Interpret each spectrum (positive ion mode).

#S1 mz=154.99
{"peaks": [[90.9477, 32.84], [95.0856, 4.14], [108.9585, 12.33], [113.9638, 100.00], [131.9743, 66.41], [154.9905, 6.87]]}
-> Likely iron adduct ion: FeC4H7N2O+. Estimated probability 0.92. Observed at 626 s.

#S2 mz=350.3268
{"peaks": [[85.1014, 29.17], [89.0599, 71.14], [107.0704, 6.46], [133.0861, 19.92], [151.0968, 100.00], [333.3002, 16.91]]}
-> By mass alone: 151.0968 C6H15O4+, 133.0861 C6H13O3+, 107.0704 C4H11O3+, 89.0599 C4H9O2+, 85.1014 C6H13+. Observed at 656 s.

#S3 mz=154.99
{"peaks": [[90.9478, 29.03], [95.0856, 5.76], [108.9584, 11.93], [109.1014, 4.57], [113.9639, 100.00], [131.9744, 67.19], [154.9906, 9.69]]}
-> Likely iron adduct ion: FeC4H7N2O+. Estimated probability 0.92. Observed at 645 s.

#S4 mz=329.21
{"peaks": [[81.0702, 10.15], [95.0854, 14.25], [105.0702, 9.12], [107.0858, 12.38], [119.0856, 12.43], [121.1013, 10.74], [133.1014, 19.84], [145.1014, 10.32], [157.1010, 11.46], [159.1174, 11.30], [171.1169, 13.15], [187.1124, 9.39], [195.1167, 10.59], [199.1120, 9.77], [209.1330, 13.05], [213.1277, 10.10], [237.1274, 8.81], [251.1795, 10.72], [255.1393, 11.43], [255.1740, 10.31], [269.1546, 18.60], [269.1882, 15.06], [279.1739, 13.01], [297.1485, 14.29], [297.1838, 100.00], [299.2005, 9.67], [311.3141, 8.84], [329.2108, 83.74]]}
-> By mass alone: 171.1169 C13H15+, 159.1174 C12H15+, 133.1014 C10H13+, 121.1013 C9H13+, 119.0856 C9H11+, 107.0858 C8H11+, 105.0702 C8H9+, 95.0854 C7H11+, 81.0702 C6H9+. Observed at 627 s.

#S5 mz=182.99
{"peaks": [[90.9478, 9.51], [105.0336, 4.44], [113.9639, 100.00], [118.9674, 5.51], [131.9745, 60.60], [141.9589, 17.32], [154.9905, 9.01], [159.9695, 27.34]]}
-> Likely inorganic or metal-containing ion. Estimated probability 0.80. Observed at 657 s.

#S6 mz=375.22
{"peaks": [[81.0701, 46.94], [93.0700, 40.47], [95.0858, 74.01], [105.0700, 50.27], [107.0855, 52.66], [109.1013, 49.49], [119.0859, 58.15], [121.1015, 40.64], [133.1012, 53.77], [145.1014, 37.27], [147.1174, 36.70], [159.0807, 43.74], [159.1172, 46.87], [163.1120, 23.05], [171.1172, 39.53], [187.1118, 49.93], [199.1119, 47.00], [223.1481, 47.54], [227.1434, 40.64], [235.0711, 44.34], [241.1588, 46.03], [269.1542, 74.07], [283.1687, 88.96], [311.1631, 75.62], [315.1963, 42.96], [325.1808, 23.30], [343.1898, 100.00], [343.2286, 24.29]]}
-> By mass alone: 171.1172 C13H15+, 163.1120 C11H15O+, 159.1172 C12H15+, 147.1174 C11H15+, 133.1012 C10H13+, 121.1015 C9H13+, 119.0859 C9H11+, 109.1013 C8H13+, 107.0855 C8H11+, 105.0700 C8H9+, 95.0858 C7H11+, 93.0700 C7H9+, 81.0701 C6H9+. Observed at 634 s.

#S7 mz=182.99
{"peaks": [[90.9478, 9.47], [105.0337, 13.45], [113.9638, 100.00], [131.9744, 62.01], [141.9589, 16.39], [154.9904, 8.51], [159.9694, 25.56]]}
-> Likely inorganic or metal-containing ion. Estimated probability 0.80. Observed at 640 s.

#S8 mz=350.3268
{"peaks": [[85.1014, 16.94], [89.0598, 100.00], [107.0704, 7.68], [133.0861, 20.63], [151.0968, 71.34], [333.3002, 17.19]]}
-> By mass alone: 151.0968 C6H15O4+, 133.0861 C6H13O3+, 107.0704 C4H11O3+, 89.0598 C4H9O2+, 85.1014 C6H13+. Observed at 668 s.

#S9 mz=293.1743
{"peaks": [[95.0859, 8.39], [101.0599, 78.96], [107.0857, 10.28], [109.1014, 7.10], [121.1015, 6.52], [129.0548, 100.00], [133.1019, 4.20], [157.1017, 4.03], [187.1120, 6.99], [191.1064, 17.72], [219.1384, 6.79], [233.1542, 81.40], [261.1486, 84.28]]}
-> By mass alone: 129.0548 C6H9O3+, 121.1015 C9H13+, 109.1014 C8H13+, 107.0857 C8H11+, 101.0599 C5H9O2+, 95.0859 C7H11+. Observed at 638 s.

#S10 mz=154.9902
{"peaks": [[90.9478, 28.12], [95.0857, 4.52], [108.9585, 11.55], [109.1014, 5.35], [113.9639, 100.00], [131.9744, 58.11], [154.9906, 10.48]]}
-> Likely iron adduct ion: FeC4H7N2O+. Estimated probability 0.92. Observed at 651 s.

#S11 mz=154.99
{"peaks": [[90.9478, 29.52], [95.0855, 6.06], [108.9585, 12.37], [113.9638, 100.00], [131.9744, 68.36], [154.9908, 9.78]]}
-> Likely iron adduct ion: FeC4H7N2O+. Estimated probability 0.92. Observed at 638 s.

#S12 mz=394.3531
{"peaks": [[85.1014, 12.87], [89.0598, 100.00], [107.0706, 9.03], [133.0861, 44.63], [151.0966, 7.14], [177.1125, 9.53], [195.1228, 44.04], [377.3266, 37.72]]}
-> By mass alone: 133.0861 C6H13O3+, 107.0706 C4H11O3+, 89.0598 C4H9O2+, 85.1014 C6H13+. Observed at 668 s.

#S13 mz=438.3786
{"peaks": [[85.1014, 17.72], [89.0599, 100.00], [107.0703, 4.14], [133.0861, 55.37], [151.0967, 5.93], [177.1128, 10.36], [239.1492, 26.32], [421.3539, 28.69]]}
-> By mass alone: 151.0967 C6H15O4+, 133.0861 C6H13O3+, 89.0599 C4H9O2+, 85.1014 C6H13+. Observed at 667 s.

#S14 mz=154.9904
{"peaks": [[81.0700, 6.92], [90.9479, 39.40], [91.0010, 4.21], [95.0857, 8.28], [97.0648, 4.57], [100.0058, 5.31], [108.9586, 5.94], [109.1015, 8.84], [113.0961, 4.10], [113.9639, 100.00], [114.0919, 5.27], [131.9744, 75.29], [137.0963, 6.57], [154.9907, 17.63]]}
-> Likely iron adduct ion: FeC4H7N2O+. Estimated probability 0.92. Observed at 658 s.

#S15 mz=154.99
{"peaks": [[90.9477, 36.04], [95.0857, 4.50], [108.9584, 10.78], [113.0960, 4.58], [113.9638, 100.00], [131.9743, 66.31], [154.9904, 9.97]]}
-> Likely iron adduct ion: FeC4H7N2O+. Estimated probability 0.92. Observed at 632 s.

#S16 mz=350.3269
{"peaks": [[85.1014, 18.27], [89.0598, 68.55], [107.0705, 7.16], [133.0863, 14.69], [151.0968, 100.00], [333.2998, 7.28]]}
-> By mass alone: 151.0968 C6H15O4+, 133.0863 C6H13O3+, 107.0705 C4H11O3+, 89.0598 C4H9O2+, 85.1014 C6H13+. Observed at 661 s.

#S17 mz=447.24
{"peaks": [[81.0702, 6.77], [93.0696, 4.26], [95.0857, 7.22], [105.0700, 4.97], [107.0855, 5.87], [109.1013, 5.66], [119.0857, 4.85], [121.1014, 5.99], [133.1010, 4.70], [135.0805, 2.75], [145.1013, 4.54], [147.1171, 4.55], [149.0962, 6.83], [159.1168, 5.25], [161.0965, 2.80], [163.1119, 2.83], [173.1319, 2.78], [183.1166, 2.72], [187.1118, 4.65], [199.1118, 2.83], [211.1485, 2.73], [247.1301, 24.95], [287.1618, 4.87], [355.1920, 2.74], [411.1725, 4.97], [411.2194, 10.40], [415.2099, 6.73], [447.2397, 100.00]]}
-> By mass alone: 173.1319 C13H17+, 163.1119 C11H15O+, 159.1168 C12H15+, 149.0962 C10H13O+, 147.1171 C11H15+, 135.0805 C9H11O+, 133.1010 C10H13+, 121.1014 C9H13+, 119.0857 C9H11+, 109.1013 C8H13+, 107.0855 C8H11+, 105.0700 C8H9+, 95.0857 C7H11+, 93.0696 C7H9+, 81.0702 C6H9+. Observed at 625 s.

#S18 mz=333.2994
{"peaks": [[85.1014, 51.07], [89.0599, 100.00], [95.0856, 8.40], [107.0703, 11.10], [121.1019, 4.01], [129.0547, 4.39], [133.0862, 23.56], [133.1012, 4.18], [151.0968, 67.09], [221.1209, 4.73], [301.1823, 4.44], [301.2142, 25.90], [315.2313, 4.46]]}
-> By mass alone: 151.0968 C6H15O4+, 133.0862 C6H13O3+, 107.0703 C4H11O3+, 95.0856 C7H11+, 89.0599 C4H9O2+, 85.1014 C6H13+. Observed at 657 s.

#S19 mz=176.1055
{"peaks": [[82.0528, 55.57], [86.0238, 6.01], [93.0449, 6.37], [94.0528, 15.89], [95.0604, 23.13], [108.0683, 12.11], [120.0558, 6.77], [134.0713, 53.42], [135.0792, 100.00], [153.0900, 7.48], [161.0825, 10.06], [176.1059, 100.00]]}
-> By mass alone: 161.0825 C8H9N4+, 134.0713 C7H8N3+, 120.0558 C6H6N3+. Observed at 720 s.

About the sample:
Source given for the study: environmental samples
MS platform: Q Exactive
Study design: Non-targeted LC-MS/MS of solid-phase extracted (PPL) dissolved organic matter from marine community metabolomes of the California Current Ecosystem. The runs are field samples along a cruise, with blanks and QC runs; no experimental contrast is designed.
Sample metadata: material: seawater dissolved organic matter; method: C18 reverse phase, positive ESI, Q Exactive; latitude and longitude as deposited: 34.85 N, 121.52 W; extract: PPL solid-phase extraction, methanol elution
Dataset: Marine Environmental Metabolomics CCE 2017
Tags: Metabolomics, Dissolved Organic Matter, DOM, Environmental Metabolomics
